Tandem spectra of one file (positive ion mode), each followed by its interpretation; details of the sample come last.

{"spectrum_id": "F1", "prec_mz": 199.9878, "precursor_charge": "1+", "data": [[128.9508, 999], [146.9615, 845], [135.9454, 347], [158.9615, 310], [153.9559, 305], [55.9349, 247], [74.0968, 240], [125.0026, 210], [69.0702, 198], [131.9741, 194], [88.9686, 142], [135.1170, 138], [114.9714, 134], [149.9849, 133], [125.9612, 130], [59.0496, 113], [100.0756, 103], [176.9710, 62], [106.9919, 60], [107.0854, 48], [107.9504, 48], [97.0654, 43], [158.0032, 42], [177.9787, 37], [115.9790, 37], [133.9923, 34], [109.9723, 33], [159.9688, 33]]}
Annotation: Likely inorganic or metal-containing ion. Confidence 0.80. Retention 247 s.

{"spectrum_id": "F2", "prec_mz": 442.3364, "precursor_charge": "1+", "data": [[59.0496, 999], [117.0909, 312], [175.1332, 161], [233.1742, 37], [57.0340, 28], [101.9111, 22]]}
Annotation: [M+NH4]+ of C21H44O8, probably PPG (7), CC(O)COC(C)COC(C)COC(C)COC(C)COC(C)COC(C)CO. Class: Organooxygen compounds. Confidence 0.85. Retention 251 s.
Peak formulas, by exact mass: 59.0496: C3H7O+; 117.0909: C6H13O2+; 175.1332: C9H19O3+
Structure candidates for C21H44O8 [M+NH4]+, most likely first: 0.85 PPG (7), CC(O)COC(C)COC(C)COC(C)COC(C)COC(C)COC(C)CO; 0.03 CC(O)COCC(C)OCC(C)OCC(C)OCC(C)OCC(C)OCC(C)O; 0.12 none of these

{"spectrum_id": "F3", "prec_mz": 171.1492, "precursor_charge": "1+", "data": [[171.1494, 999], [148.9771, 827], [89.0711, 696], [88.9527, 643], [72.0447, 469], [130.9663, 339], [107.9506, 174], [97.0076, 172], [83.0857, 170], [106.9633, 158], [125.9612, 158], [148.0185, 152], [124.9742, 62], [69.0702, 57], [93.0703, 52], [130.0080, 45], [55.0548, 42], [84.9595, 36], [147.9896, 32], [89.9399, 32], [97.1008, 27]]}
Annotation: C9H19N2O+; most likely C9H18N2O as [M+H]+. No structure assigned. Much of the strong signal is not assigned to this ion. Retention 252 s.

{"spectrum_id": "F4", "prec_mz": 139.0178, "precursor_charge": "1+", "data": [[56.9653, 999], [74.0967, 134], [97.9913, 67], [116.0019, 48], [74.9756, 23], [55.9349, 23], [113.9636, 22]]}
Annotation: Likely inorganic or metal-containing ion. Confidence 0.80. Retention 255 s.

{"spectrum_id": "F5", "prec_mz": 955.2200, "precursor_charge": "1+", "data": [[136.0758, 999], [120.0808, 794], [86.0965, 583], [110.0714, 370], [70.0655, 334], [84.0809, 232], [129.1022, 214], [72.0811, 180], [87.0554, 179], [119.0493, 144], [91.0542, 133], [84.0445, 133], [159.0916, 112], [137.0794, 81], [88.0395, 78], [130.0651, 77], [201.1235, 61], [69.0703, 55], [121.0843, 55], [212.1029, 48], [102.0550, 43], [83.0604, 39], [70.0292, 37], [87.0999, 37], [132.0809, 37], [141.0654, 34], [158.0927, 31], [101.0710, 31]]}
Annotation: Fragments with one fitting formula: 159.0916 C10H11N2+, 130.0651 C9H8N+, 120.0808 C8H10N+, 91.0542 C7H7+, 88.0395 C3H6NO2+, 87.0554 C3H7N2O+, 86.0965 C5H12N+, 84.0809 C5H10N+, 84.0445 C4H6NO+, 72.0811 C4H10N+, 70.0655 C4H8N+, 69.0703 C5H9+. Retention 255 s.

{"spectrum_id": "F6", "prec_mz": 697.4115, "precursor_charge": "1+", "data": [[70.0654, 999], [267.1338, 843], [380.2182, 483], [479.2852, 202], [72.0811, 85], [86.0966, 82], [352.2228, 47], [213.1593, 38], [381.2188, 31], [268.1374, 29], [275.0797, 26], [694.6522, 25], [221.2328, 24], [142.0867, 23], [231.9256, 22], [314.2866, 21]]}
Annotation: Fragments with one fitting formula: 86.0966 C5H12N+, 72.0811 C4H10N+, 70.0654 C4H8N+. Retention 256 s.

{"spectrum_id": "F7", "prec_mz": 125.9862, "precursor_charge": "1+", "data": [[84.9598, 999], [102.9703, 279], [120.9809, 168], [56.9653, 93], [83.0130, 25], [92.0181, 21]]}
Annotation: Likely calcium adduct ion: CaC3H4NO2+. Confidence 0.65. Retention 257 s.

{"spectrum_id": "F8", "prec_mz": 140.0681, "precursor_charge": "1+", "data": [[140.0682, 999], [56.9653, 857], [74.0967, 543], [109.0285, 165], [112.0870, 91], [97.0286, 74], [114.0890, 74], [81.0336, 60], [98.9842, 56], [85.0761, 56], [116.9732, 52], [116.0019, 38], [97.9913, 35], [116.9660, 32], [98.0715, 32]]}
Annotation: Composition C5H11NNaO2+; not identified further. Another ion of the same compound would help confirm this. Much of the strong signal is not assigned to this ion. Retention 257 s.

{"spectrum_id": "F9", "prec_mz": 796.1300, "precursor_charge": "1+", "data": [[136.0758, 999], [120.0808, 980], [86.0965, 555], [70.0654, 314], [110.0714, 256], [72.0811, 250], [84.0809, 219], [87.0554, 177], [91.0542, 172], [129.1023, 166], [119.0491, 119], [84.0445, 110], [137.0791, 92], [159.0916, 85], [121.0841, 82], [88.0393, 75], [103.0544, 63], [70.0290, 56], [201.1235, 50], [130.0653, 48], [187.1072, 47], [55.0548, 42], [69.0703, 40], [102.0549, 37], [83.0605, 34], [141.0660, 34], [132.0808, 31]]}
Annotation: Fragments with one fitting formula: 159.0916 C10H11N2+, 120.0808 C8H10N+, 103.0544 C8H7+, 91.0542 C7H7+, 88.0393 C3H6NO2+, 87.0554 C3H7N2O+, 86.0965 C5H12N+, 84.0809 C5H10N+, 84.0445 C4H6NO+, 72.0811 C4H10N+, 70.0654 C4H8N+, 70.0290 C3H4NO+. Retention 258 s.

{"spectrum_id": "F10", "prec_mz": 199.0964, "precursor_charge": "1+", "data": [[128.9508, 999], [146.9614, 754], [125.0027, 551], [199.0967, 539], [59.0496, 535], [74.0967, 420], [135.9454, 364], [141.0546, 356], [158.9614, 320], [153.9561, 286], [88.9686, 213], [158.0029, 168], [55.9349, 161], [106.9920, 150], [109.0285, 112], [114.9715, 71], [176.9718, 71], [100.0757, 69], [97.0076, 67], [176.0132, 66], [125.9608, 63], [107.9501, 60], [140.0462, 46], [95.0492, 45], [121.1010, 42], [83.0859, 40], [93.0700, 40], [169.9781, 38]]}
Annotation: Tentative composition C10H15O4+. Another ion of the same compound would help confirm this. Much of the strong signal is not assigned to this ion. Retention 259 s.

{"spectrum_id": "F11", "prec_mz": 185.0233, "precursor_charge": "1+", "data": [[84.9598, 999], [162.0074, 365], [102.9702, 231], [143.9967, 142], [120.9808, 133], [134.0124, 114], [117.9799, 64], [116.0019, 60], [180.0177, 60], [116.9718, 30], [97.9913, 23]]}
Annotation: Likely calcium adduct ion: CaC5H9N2O3+. Confidence 0.93. Retention 260 s.

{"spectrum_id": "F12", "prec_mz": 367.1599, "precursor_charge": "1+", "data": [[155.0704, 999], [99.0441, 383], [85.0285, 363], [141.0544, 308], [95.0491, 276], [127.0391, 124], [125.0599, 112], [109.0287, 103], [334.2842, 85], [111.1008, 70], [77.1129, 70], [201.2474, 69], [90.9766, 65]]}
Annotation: Tentative composition C15H27O10+. Confidence 0.88. Retention 260 s.
Peak formulas, by exact mass: 85.0285: C4H5O2+; 95.0491: C6H7O+; 99.0441: C5H7O2+; 109.0287: C6H5O2+; 125.0599: C7H9O2+; 127.0391: C6H7O3+; 141.0544: C7H9O3+; 155.0704: C8H11O3+

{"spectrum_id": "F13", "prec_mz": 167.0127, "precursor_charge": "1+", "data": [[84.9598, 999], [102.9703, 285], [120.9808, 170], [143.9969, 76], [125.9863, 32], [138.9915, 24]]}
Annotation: Likely inorganic or metal-containing ion. Confidence 0.80. Retention 261 s.

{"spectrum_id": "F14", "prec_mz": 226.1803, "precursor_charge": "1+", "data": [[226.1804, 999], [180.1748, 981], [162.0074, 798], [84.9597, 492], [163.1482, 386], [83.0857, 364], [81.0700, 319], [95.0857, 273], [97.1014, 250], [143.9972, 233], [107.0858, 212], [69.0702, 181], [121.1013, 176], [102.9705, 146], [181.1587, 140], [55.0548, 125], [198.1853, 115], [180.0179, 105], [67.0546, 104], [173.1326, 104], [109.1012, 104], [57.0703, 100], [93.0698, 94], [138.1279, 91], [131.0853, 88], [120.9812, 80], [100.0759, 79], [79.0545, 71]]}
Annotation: Tentative composition C13H24NO2+. Confidence 0.80. Retention 261 s.
Peak formulas, by exact mass: 55.0548: C4H7+; 57.0703: C4H9+; 67.0546: C5H7+; 69.0702: C5H9+; 79.0545: C6H7+; 81.0700: C6H9+; 83.0857: C6H11+; 93.0698: C7H9+; 95.0857: C7H11+; 97.1014: C7H13+; 100.0759: C5H10NO+; 107.0858: C8H11+; 109.1012: C8H13+; 121.1013: C9H13+; 131.0853: C10H11+; 138.1279: C9H16N+; 163.1482: C12H19+; 173.1326: C13H17+; 180.1748: C12H22N+; 181.1587: C12H21O+; 198.1853: C12H24NO+; 226.1804: C13H24NO2+ precursor

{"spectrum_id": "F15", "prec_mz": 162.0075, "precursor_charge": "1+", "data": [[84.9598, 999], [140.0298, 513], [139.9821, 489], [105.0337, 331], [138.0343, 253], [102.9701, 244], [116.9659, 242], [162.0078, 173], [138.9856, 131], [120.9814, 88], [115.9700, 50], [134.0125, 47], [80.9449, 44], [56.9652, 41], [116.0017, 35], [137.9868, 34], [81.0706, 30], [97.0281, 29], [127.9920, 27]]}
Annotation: Likely inorganic or metal-containing ion. Confidence 0.80. Retention 262 s.

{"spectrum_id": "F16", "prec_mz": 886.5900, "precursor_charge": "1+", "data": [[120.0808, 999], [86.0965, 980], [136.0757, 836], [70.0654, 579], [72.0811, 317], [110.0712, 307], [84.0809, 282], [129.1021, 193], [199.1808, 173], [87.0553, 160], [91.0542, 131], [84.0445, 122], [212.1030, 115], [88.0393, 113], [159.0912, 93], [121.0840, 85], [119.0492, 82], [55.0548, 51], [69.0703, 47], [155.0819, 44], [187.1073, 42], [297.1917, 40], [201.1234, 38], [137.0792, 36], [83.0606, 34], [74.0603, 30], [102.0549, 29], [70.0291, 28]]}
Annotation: Fragments with one fitting formula: 159.0912 C10H11N2+, 120.0808 C8H10N+, 91.0542 C7H7+, 88.0393 C3H6NO2+, 87.0553 C3H7N2O+, 86.0965 C5H12N+, 84.0809 C5H10N+, 84.0445 C4H6NO+, 72.0811 C4H10N+, 70.0654 C4H8N+, 55.0548 C4H7+. Retention 266 s.

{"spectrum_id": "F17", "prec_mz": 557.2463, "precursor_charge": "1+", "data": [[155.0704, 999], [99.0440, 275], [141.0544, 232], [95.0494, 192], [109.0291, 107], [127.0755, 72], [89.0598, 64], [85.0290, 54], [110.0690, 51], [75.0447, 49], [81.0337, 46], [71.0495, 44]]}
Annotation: Tentative composition C23H41O15+. This scan alone may not settle the call. Confidence 0.73. Retention 267 s.
Peak formulas, by exact mass: 71.0495: C4H7O+; 75.0447: C3H7O2+; 81.0337: C5H5O+; 85.0290: C4H5O2+; 89.0598: C4H9O2+; 95.0494: C6H7O+; 99.0440: C5H7O2+; 109.0291: C6H5O2+; 127.0755: C7H11O2+; 141.0544: C7H9O3+; 155.0704: C8H11O3+

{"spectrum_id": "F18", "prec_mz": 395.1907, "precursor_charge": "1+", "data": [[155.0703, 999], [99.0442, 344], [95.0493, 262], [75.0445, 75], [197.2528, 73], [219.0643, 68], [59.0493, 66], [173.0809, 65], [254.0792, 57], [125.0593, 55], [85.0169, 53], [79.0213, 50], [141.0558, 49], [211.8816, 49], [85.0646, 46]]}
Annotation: C17H31O10+; most likely C17H30O10 as [M+H]+. No structure assigned. Confidence 0.76. Retention 267 s.
Peak formulas, by exact mass: 59.0493: C3H7O+; 75.0445: C3H7O2+; 85.0646: C5H9O+; 95.0493: C6H7O+; 99.0442: C5H7O2+; 125.0593: C7H9O2+; 155.0703: C8H11O3+; 173.0809: C8H13O4+
Structure candidates for C17H30O10 [M+H]+, most likely first: 0.10 COCC1OC(OC2C3COC(O3)C(OC)C2OC)C(OC)C(OC)C1O (in silico); 0.03 COCC1OC(OC2C3COC(O3)C(O)C2OC)C(OC)C(OC)C1OC (in silico); 0.03 COCC1OC(OC2C=C(OC)C(O)OC2CO)C(OC)C(OC)C1OC; 0.03 COCC1OC(OC2C3COC(O3)C(OC)C2OC)C(O)C(OC)C1OC (in silico); 0.81 none of these

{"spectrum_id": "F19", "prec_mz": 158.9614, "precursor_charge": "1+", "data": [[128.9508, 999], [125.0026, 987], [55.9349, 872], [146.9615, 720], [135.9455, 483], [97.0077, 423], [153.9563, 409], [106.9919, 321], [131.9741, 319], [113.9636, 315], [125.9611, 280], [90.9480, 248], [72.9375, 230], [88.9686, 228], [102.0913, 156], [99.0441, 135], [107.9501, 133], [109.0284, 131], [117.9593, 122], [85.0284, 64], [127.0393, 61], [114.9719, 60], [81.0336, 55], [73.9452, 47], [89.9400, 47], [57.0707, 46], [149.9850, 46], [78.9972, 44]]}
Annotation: Likely inorganic or metal-containing ion. Confidence 0.80. Retention 268 s.

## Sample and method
Organism or sample type: Homo sapiens
Acquired on: Q Exactive
Preparation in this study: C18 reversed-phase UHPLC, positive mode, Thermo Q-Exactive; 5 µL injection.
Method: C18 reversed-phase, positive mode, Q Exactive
Time: 16:00
Title: SEED - - part 1 Jan 2018
MassIVE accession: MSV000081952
